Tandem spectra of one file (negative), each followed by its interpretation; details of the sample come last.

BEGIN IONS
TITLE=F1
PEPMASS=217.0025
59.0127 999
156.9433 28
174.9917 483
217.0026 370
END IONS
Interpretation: Mass differences fit C2H2O to 174.9917. Candidate ion formulas, none certain: C4H11O6P2- 0.25. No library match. RT = 1160 s Collision energy 30.

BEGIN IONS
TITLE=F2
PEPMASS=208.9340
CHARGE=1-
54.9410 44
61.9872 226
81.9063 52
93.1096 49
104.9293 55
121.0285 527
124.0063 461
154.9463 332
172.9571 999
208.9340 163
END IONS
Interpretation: Reads as metal adduct ion. (p = 0.69). RT = 1158 s Collision energy 30.

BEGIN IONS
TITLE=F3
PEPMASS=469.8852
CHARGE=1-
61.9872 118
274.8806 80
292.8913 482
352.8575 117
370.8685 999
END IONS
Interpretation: Reads as inorganic or metal-containing ion. (p = 0.80). RT = 1156 s Collision energy 30.

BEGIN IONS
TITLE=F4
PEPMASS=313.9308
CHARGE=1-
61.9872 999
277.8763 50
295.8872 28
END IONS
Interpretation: Reads as inorganic or metal-containing ion. (p = 0.80). RT = 1153 s Collision energy 30.

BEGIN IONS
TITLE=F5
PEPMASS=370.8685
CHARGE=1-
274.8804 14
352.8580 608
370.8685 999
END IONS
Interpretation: Reads as inorganic or metal-containing ion. (p = 0.80). RT = 1157 s Collision energy 30.

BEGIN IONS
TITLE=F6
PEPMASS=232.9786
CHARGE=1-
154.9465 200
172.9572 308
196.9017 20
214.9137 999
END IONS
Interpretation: Reads as inorganic or metal-containing ion. (p = 0.80) The spectrum may be mixed. RT = 1161 s Collision energy 30.

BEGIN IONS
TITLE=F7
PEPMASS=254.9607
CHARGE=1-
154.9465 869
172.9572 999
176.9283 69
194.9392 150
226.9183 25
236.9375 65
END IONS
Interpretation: Reads as inorganic or metal-containing ion. (p = 0.80) The spectrum may be mixed. RT = 1164 s Collision energy 30.

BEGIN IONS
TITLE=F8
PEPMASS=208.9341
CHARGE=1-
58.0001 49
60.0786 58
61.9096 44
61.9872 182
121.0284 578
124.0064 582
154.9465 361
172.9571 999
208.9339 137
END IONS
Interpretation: Reads as metal adduct ion. (p = 0.69). RT = 1154 s Collision energy 30.

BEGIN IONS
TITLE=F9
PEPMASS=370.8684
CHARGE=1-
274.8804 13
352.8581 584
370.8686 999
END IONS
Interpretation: Reads as inorganic or metal-containing ion. (p = 0.80). RT = 1161 s Collision energy 30.

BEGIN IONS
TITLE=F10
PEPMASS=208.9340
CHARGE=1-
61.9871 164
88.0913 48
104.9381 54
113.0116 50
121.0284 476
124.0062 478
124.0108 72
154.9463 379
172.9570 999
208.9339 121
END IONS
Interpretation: Reads as metal adduct ion. (p = 0.69). RT = 1162 s Collision energy 30.

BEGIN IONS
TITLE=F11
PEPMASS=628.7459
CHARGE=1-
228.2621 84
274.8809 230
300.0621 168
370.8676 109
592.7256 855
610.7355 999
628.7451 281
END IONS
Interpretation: Reads as inorganic or metal-containing ion. (p = 0.80). RT = 1157 s Collision energy 30.

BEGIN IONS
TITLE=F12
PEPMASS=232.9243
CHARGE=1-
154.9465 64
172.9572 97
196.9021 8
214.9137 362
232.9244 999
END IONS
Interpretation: Reads as inorganic or metal-containing ion. (p = 0.80). RT = 1155 s Collision energy 30.

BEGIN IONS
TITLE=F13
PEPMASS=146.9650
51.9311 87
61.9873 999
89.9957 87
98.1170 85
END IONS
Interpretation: Reads as inorganic or metal-containing ion. (p = 0.65). RT = 1160 s Collision energy 30.

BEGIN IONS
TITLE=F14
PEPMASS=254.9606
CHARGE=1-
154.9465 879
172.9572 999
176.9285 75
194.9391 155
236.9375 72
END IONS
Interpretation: Reads as inorganic or metal-containing ion. (p = 0.80) The spectrum may be mixed. RT = 1155 s Collision energy 30.

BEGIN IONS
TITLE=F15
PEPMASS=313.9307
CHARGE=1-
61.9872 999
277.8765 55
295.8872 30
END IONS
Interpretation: Reads as inorganic or metal-containing ion. (p = 0.80). RT = 1158 s Collision energy 30.

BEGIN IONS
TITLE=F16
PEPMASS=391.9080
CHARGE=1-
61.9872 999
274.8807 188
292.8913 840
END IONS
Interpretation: Reads as inorganic or metal-containing ion. (p = 0.80). RT = 1154 s Collision energy 30.

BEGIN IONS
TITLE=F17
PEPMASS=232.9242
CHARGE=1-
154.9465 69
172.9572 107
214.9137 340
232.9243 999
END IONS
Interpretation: Reads as inorganic or metal-containing ion. (p = 0.80). RT = 1162 s Collision energy 30.

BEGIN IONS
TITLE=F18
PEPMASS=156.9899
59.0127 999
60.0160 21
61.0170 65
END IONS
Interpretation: Mass differences fit H3PO4 to 59.0127. No confident formula. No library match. The spectrum may be mixed. RT = 1160 s Collision energy 30.

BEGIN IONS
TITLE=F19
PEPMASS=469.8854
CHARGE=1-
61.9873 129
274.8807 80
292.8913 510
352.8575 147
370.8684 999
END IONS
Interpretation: Reads as inorganic or metal-containing ion. (p = 0.80). RT = 1164 s Collision energy 30.

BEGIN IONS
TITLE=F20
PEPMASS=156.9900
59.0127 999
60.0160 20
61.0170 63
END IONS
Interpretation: Mass differences fit H3PO4 to 59.0127. No confident formula. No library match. The spectrum may be mixed. RT = 1163 s Collision energy 30.

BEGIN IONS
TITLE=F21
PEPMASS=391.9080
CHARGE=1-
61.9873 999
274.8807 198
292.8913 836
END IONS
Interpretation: Reads as inorganic or metal-containing ion. (p = 0.80). RT = 1159 s Collision energy 30.

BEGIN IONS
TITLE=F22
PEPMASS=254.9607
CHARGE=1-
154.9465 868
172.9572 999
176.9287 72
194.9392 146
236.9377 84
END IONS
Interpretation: Reads as inorganic or metal-containing ion. (p = 0.80) The spectrum may be mixed. RT = 1160 s Collision energy 30.

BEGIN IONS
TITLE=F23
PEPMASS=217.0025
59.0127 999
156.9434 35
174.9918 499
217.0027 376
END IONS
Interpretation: Mass differences fit C2H2O to 174.9918. Candidate ion formulas, none certain: C4H11O6P2- 0.36; C5H5N4O4S- 0.09. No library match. RT = 1156 s Collision energy 30.

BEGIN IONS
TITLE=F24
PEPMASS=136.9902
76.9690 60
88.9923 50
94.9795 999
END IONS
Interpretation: Tentative composition C3H5O4S-. (p = 0.63). RT = 1156 s Collision energy 30.
Annotated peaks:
  94.9795 CH3O3S- (C2H2O lost)
  76.9690 CHO2S- (C2H4O2 lost)

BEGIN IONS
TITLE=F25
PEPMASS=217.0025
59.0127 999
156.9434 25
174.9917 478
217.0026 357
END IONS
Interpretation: Mass differences fit C2H2O to 174.9917. Candidate ion formulas, none certain: C4H11O6P2- 0.36; C5H5N4O4S- 0.09. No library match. RT = 1164 s Collision energy 30.

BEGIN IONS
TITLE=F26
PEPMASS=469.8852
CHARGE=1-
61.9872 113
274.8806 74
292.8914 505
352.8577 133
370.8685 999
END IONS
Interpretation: Reads as inorganic or metal-containing ion. (p = 0.80). RT = 1161 s Collision energy 30.

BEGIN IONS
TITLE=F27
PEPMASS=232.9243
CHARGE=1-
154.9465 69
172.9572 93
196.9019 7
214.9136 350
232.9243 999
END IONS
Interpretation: Reads as inorganic or metal-containing ion. (p = 0.80). RT = 1165 s Collision energy 30.

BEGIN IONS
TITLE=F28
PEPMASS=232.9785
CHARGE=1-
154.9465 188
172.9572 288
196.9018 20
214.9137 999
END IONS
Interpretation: Reads as inorganic or metal-containing ion. (p = 0.80) The spectrum may be mixed. RT = 1157 s Collision energy 30.

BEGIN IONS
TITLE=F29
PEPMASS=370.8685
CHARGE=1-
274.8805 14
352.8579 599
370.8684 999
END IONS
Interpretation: Reads as inorganic or metal-containing ion. (p = 0.80). RT = 1165 s Collision energy 30.

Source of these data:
Organism: Mus musculus
Acquired on: Thermo Q Exactive HF-X Orbitrap
Run details: method: HILIC negative mode; extract: acetonitrile/methanol/water 4/4/2; material: Liver; genotype: hepatic Pptc7 knockout; treatment: fasting 18 h
Project: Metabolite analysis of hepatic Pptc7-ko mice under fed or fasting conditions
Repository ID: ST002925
